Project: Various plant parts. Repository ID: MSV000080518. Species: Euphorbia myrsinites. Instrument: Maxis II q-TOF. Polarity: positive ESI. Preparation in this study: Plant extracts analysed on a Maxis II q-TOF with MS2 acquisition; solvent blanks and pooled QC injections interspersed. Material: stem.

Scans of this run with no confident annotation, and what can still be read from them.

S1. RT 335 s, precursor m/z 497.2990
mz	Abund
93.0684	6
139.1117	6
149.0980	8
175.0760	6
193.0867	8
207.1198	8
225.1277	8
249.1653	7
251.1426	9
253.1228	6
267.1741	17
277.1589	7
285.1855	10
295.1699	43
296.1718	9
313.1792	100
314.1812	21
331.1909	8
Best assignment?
Ranked ion formulas (unconfirmed): C29H41N2O5+ (score 0.10, explains 96%).

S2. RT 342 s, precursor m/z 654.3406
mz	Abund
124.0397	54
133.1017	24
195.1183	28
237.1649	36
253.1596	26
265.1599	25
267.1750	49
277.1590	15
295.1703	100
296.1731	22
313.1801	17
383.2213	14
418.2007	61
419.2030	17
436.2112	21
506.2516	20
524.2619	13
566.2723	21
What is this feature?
Ranked ion formulas (unconfirmed): C33H53NO10P+ (score 0.21, explains 100%); C40H48NO7+ (score 0.13, explains 97%).

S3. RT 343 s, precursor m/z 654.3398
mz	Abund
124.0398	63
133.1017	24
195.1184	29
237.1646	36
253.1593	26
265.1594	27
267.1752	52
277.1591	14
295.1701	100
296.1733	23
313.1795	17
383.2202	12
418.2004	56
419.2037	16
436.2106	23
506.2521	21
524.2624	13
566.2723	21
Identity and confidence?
Ranked ion formulas (unconfirmed): C33H53NO10P+ (score 0.22, explains 100%).

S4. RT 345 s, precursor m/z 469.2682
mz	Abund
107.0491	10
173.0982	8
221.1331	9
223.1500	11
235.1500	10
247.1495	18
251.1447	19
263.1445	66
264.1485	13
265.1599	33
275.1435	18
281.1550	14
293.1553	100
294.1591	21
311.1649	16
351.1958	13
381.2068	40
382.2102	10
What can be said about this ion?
Ranked ion formulas (unconfirmed): C27H37N2O5+ (score 0.13, explains 97%).

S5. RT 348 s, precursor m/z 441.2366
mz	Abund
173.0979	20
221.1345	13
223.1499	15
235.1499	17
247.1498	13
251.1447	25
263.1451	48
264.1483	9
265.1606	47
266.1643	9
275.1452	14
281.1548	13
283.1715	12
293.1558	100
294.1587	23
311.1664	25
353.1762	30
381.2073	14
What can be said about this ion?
Ranked ion formulas (unconfirmed): C25H33N2O5+ (score 0.08, explains 95%).

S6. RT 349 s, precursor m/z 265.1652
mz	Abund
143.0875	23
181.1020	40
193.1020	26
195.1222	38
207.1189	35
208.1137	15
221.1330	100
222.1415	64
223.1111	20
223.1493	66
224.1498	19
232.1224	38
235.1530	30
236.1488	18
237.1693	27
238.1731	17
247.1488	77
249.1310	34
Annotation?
Losses from the precursor: CO to 237.1693, CH2O to 235.1530.

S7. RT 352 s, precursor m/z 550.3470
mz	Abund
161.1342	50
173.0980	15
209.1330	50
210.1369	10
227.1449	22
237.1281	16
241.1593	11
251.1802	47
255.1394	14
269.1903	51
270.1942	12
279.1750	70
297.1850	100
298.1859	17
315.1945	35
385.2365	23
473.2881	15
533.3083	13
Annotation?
Ranked ion formulas (unconfirmed): C27H53NO8P+ (score 0.11, explains 100%).

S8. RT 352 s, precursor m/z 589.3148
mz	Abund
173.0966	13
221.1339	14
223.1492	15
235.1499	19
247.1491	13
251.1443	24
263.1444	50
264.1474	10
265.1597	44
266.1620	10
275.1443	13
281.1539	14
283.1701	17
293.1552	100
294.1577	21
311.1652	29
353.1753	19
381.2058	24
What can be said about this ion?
Ranked ion formulas (unconfirmed): C36H45O7+ (score 0.24, explains 97%).
